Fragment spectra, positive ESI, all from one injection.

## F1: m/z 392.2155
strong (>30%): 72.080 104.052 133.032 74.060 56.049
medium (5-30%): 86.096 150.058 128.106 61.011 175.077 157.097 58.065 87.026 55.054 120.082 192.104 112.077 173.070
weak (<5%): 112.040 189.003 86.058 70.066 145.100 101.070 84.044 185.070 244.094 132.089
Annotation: Low-mass fragments fit 86.096 C5H12N+, 74.060 C3H8NO+, 72.080 C4H10N+, 58.065 C3H8N+, 56.049 C3H6N+, 55.054 C4H7+. Retention time: 216 s.

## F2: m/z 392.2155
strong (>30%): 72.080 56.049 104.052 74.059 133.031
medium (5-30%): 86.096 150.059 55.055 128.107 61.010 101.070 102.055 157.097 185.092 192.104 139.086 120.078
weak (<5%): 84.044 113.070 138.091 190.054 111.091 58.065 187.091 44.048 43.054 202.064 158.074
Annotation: Low-mass fragments fit 102.055 C4H8NO2+, 101.070 C4H9N2O+, 86.096 C5H12N+, 74.059 C3H8NO+, 72.080 C4H10N+, 56.049 C3H6N+, 55.055 C4H7+. Retention time: 215 s.

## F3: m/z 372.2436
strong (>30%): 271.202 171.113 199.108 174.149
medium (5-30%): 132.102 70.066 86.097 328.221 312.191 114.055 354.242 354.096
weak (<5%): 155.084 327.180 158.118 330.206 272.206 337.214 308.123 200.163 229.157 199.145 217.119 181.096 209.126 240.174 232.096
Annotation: Low-mass fragments fit 174.149 C9H20NO2+, 132.102 C6H14NO2+, 114.055 C5H8NO2+, 86.097 C5H12N+, 70.066 C4H8N+. Retention time: 217 s.

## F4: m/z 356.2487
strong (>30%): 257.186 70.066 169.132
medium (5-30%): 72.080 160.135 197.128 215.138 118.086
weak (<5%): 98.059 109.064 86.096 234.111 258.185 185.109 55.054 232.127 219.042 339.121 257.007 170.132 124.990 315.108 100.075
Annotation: Low-mass fragments fit 118.086 C5H12NO2+, 72.080 C4H10N+, 70.066 C4H8N+. Retention time: 218 s.

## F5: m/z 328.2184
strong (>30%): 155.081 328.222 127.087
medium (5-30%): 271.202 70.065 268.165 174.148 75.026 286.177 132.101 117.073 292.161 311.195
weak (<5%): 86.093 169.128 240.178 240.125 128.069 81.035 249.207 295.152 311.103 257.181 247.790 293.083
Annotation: Low-mass fragments fit 127.087 C6H11N2O+, 70.065 C4H8N+. Retention time: 214 s.

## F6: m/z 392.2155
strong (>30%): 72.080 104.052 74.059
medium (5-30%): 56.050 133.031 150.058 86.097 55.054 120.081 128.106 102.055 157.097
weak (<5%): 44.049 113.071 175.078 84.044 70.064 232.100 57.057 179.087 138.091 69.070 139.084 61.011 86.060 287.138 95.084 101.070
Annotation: Low-mass fragments fit 120.081 C8H10N+, 102.055 C4H8NO2+, 86.097 C5H12N+, 74.059 C3H8NO+, 72.080 C4H10N+, 56.050 C3H6N+, 55.054 C4H7+. Retention time: 213 s.

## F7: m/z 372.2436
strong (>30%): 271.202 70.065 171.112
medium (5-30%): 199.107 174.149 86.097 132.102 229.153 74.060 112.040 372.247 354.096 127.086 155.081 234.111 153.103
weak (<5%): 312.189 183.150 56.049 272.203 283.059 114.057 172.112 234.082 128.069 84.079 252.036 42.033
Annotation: Low-mass fragments fit 153.103 C8H13N2O+, 112.040 C5H6NO2+, 86.097 C5H12N+, 74.060 C3H8NO+, 70.065 C4H8N+. Retention time: 218 s.

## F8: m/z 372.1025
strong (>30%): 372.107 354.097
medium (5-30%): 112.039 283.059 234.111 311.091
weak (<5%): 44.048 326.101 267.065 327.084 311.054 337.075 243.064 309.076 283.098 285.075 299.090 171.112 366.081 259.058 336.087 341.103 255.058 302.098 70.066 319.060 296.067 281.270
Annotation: Low-mass fragments fit 112.039 C5H6NO2+, 44.048 C2H6N+. Retention time: 215 s.

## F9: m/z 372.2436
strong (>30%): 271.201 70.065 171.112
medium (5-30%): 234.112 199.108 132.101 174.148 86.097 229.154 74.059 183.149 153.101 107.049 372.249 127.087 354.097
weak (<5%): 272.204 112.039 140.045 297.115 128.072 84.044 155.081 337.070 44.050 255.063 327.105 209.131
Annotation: Low-mass fragments fit 127.087 C6H11N2O+, 86.097 C5H12N+, 74.059 C3H8NO+, 70.065 C4H8N+. Retention time: 219 s.

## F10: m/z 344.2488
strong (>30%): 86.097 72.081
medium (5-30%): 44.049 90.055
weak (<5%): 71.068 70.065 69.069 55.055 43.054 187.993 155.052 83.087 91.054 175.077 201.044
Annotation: Low-mass fragments fit 90.055 C3H8NO2+, 86.097 C5H12N+, 72.081 C4H10N+, 44.049 C2H6N+. Retention time: 217 s.

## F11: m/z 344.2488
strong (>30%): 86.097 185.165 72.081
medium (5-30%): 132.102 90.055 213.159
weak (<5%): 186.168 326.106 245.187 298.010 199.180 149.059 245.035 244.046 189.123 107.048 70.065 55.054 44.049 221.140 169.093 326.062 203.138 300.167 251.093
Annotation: Low-mass fragments fit 90.055 C3H8NO2+, 86.097 C5H12N+, 72.081 C4H10N+. Retention time: 217 s.

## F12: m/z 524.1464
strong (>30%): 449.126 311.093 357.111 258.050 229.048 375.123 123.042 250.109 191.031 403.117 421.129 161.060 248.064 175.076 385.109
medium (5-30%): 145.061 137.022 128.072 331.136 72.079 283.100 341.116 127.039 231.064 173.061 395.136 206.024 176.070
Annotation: Unassigned. Retention time: 219 s.

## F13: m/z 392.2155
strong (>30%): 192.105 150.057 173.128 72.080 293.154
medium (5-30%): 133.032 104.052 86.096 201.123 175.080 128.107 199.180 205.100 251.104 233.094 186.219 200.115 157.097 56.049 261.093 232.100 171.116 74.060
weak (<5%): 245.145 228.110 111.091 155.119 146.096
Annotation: Low-mass fragments fit 171.116 C13H15+, 128.107 C7H14NO+, 86.096 C5H12N+, 74.060 C3H8NO+, 72.080 C4H10N+, 56.049 C3H6N+. Retention time: 216 s.

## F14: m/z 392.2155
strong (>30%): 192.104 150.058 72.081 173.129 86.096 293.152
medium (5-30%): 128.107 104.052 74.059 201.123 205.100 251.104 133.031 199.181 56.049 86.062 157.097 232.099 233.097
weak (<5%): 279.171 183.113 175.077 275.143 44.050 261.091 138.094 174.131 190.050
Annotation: Low-mass fragments fit 128.107 C7H14NO+, 86.096 C5H12N+, 74.059 C3H8NO+, 72.081 C4H10N+, 56.049 C3H6N+. Retention time: 213 s.

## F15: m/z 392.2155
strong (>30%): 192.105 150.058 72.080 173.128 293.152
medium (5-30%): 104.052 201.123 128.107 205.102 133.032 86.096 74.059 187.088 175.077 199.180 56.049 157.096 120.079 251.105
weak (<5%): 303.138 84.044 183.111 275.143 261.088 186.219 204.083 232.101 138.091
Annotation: Low-mass fragments fit 128.107 C7H14NO+, 86.096 C5H12N+, 74.059 C3H8NO+, 72.080 C4H10N+, 56.049 C3H6N+. Retention time: 215 s.

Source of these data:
Sample origin: Penicillium atrosanguineum
Mass spectrometer: 6545 Q-TOF LC/MS
Preparation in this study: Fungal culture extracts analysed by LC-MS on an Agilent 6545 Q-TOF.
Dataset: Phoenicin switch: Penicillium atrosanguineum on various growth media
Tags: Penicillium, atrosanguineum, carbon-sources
